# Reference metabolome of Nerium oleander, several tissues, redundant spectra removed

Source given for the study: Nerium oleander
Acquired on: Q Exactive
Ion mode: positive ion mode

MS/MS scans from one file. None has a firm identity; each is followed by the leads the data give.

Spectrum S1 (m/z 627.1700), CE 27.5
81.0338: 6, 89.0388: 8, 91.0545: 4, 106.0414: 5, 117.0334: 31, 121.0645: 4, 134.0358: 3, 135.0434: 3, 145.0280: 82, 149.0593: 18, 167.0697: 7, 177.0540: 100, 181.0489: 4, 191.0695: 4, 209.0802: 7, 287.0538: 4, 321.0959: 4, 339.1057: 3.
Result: [M+H]+ of C31H30O14; a weak lead is COc1cc(C=CC(=O)OCC2OC(Oc3cc(O)c4c(c3)OC(c3ccc(O)c(O)c3)CC4=O)C(O)C(O)C2O)ccc1O or something close to it.
Assigned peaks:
  81.0338 C5H5O+
  89.0388 C7H5+
  117.0334 C8H5O+
  121.0645 C8H9O+
  145.0280 C9H5O2+
  149.0593 C9H9O2+
  167.0697 C9H11O3+
  177.0540 C10H9O3+
  209.0802 C11H13O4+
Candidates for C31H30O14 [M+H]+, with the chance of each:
  COc1cc(C=CC(=O)OCC2OC(Oc3cc(O)c4c(c3)OC(c3ccc(O)c(O)c3)CC4=O)C(O)C(O)C2O)ccc1O (17%)
  other (83%)

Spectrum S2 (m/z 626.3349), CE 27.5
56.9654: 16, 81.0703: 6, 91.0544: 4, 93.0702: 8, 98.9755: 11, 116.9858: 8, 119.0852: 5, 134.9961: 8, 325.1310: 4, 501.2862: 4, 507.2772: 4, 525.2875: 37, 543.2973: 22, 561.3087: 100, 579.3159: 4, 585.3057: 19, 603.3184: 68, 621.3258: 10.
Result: Low-mass fragments fit 93.0702 C7H9+, 81.0703 C6H9+. No confident formula. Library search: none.

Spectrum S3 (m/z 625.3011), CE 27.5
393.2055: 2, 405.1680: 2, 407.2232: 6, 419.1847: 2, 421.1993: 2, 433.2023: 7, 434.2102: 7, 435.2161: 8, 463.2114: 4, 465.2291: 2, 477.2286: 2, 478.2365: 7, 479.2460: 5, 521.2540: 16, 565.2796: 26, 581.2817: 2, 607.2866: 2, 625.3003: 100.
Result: Mass differences fit C2H4O2 to 565.2796. Formula candidates: C36H41N4O6+, score 0.19. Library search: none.

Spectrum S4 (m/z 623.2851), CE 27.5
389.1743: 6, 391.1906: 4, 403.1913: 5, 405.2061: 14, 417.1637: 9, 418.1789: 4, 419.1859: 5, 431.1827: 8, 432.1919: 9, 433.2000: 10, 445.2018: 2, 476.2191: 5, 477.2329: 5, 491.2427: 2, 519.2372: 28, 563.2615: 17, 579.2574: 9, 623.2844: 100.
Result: Tentative composition C36H39N4O6+.
Assigned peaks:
  417.1637 C33H21+
  418.1789 C29H24NO2+
  431.1827 C25H25N3O4+•
  432.1919 C25H26N3O4+
  433.2000 C27H29O5+
  477.2329 C35H29N2+
  519.2372 C32H31N4O3+
  623.2844 C36H39N4O6+ (precursor)

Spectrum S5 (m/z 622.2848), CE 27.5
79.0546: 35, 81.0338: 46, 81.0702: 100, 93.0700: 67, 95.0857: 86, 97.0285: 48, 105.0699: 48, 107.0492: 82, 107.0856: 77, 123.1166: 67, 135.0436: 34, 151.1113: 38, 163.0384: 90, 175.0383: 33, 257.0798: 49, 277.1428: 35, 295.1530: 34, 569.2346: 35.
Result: Tentative composition C31H44NO12+.
Assigned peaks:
  79.0546 C6H7+
  81.0338 C5H5O+
  81.0702 C6H9+
  93.0700 C7H9+
  95.0857 C7H11+
  97.0285 C5H5O2+
  105.0699 C8H9+
  107.0492 C7H7O+
  107.0856 C8H11+
  123.1166 C9H15+
  135.0436 C8H7O2+
  151.1113 C10H15O+
  163.0384 C9H7O3+
  175.0383 C10H7O3+
  257.0798 C15H13O4+
  277.1428 C16H21O4+
  295.1530 C16H23O5+

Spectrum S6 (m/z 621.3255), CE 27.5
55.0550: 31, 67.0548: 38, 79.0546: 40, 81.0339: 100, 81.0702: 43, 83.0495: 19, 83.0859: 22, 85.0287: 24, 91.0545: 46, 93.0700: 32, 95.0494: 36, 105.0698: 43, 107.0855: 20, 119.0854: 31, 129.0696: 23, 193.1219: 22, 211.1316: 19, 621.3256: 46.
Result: Tentative composition C33H49O11+.
Assigned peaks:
  55.0550 C4H7+
  67.0548 C5H7+
  79.0546 C6H7+
  81.0339 C5H5O+
  81.0702 C6H9+
  83.0495 C5H7O+
  83.0859 C6H11+
  85.0287 C4H5O2+
  91.0545 C7H7+
  93.0700 C7H9+
  95.0494 C6H7O+
  105.0698 C8H9+
  107.0855 C8H11+
  119.0854 C9H11+
  129.0696 C10H9+
  193.1219 C12H17O2+
  621.3256 C33H49O11+ (precursor)

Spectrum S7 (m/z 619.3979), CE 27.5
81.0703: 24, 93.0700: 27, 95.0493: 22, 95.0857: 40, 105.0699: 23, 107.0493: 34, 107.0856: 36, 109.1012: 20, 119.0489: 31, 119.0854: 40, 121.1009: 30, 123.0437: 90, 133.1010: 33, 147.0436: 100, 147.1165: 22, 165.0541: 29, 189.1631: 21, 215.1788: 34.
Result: [M+H]+ of C39H54O6; a weak lead is 3-O-cis-Coumaroylmaslinic acid, CC1(C)CCC2(C(=O)O)CCC3(C)C(=CCC4C5(C)CC(O)C(OC(=O)C=Cc6ccc(O)cc6)C(C)(C)C5CCC43C)C2C1 or something close to it. Likely class: Prenol lipids.
Assigned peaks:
  81.0703 C6H9+
  93.0700 C7H9+
  95.0493 C6H7O+
  95.0857 C7H11+
  105.0699 C8H9+
  107.0493 C7H7O+
  107.0856 C8H11+
  109.1012 C8H13+
  119.0489 C8H7O+
  119.0854 C9H11+
  121.1009 C9H13+
  123.0437 C7H7O2+
  133.1010 C10H13+
  147.0436 C9H7O2+
  147.1165 C11H15+
  165.0541 C9H9O3+
  189.1631 C14H21+
  215.1788 C16H23+
Candidates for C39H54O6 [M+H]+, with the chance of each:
  3-O-cis-Coumaroylmaslinic acid, CC1(C)CCC2(C(=O)O)CCC3(C)C(=CCC4C5(C)CC(O)C(OC(=O)C=Cc6ccc(O)cc6)C(C)(C)C5CCC43C)C2C1 (12%)
  CC1CCC2(C(=O)O)CCC3(C)C(=CCC4C5(C)CC(O)C(OC(=O)C=Cc6ccc(O)cc6)C(C)(C)C5CCC43C)C2C1C (7%)
  coumaroylhederagenin, CC1(C)CCC2(C(=O)O)CCC3(C)C(=CCC4C5(C)CCC(O)C(C)(COC(=O)C=Cc6ccc(O)cc6)C5CCC43C)C2C1 (3%)
  other (78%)

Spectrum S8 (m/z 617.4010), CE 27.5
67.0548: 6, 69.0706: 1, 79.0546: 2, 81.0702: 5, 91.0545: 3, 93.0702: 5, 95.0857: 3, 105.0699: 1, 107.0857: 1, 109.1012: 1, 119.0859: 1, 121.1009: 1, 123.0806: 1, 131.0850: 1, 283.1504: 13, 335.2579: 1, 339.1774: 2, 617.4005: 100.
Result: Ion C34H58NaO8+, likely [M+Na]+ of C34H58O8; structure open.
Assigned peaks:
  67.0548 C5H7+
  69.0706 C5H9+
  79.0546 C6H7+
  81.0702 C6H9+
  91.0545 C7H7+
  93.0702 C7H9+
  95.0857 C7H11+
  105.0699 C8H9+
  107.0857 C8H11+
  109.1012 C8H13+
  119.0859 C9H11+
  121.1009 C9H13+
  123.0806 C8H11O+
  131.0850 C10H11+
  283.1504 C13H24NaO5+
  335.2579 C21H35O3+
  339.1774 C16H28NaO6+
  617.4005 C34H58NaO8+ (precursor)
